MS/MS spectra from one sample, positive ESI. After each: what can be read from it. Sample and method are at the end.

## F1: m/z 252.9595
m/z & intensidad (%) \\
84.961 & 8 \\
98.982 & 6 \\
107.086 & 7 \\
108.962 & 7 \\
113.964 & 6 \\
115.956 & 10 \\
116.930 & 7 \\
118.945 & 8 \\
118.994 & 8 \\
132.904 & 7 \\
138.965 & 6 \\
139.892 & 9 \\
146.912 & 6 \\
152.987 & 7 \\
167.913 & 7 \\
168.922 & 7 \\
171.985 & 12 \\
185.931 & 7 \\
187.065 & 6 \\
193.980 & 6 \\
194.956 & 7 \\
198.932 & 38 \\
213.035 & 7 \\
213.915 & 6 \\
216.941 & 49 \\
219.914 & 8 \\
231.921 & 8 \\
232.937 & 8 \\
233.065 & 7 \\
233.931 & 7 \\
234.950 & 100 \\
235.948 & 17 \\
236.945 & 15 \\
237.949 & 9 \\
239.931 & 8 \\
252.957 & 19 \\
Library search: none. No confident formula. Neutral losses: H2O to 234.950. tR 2.7 min.

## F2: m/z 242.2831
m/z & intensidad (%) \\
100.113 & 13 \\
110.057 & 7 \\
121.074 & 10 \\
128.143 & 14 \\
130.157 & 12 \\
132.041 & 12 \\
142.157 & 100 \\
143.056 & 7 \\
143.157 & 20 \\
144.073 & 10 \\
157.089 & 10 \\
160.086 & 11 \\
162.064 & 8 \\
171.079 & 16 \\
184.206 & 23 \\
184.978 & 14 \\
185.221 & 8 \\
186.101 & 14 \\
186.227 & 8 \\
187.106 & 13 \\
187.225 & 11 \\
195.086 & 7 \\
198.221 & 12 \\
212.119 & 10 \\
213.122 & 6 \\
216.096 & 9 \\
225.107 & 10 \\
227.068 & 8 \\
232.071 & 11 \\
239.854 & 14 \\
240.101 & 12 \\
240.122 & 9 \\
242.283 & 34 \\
Ion formula probably C16H36N+. Some main peaks are unassigned, so the spectrum may be mixed. tR 10.4 min.

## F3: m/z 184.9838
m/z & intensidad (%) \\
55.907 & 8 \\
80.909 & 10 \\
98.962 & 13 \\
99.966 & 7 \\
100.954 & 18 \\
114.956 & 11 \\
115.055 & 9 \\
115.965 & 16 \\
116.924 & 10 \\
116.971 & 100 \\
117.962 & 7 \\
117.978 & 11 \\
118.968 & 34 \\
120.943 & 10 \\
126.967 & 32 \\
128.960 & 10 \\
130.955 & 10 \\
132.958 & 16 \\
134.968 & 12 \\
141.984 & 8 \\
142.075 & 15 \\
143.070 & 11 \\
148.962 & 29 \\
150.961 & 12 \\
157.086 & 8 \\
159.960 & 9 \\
Likely inorganic or metal-containing ion. tR 11.7 min.

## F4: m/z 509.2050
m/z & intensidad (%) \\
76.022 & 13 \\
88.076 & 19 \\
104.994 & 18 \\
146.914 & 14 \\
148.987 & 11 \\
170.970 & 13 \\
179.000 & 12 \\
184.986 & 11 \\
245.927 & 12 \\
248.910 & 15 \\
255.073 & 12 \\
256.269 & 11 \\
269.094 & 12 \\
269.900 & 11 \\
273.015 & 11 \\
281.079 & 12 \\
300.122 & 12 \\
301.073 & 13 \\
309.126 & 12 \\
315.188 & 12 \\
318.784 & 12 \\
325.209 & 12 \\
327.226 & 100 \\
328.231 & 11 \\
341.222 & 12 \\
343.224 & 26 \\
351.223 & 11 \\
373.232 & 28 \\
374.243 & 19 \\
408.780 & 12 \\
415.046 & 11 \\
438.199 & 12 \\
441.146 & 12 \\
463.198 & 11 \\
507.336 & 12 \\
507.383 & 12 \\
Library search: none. No confident formula. Neutral losses: CH2O2 to 463.198. tR 11.8 min.

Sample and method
Study organism: Rattus norvegicus
Mass spectrometer: maXis
This injection: method: C18 reverse phase, positive ESI LC-MS/MS
